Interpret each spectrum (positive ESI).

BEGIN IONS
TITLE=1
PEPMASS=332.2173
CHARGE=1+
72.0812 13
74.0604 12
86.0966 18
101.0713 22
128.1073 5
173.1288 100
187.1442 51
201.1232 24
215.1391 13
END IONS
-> Fragments: 201.1232 C9H17N2O3+, 187.1442 C9H19N2O2+, 173.1288 C8H17N2O2+. Ion C15H30N3O5+, likely [M+H]+ of C15H29N3O5; structure open. tR 1.6 min.
Ranked candidates for C15H29N3O5 [M+H]+: Thr-Val-Leu, CC(C)CC(NC(=O)C(NC(=O)C(N)C(C)O)C(C)C)C(=O)O: 0.20; Thr-Val-Ile, CCC(C)C(NC(=O)C(NC(=O)C(N)C(C)O)C(C)C)C(=O)O: 0.14; none of these: 0.66

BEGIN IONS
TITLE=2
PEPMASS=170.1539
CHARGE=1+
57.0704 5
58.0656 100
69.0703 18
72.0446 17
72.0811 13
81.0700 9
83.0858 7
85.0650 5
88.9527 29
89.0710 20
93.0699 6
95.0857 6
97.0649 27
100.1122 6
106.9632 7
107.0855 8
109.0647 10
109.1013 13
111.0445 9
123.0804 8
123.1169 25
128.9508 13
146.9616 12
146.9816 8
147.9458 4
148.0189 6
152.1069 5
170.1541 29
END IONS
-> Fragment formulas: 97.0649 C6H9O+, 58.0656 C3H8N+. Ion C10H20NO+, likely [M+H]+ of C10H19NO; structure open. tR 1.7 min.

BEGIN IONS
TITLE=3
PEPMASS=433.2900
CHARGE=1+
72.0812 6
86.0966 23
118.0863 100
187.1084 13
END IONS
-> By mass alone: 118.0863 C5H12NO2+, 86.0966 C5H12N+, 72.0812 C4H10N+. Candidate ion formulas, none certain: C21H41N2O7+ (93% of fragment height). tR 1.7 min.

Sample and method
Source given for the study: environmental samples
Instrument: Q Exactive
Preparation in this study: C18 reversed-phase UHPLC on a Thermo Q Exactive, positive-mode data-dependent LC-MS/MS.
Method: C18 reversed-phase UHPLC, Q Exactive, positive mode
Title: EMP 500 Metabolomics
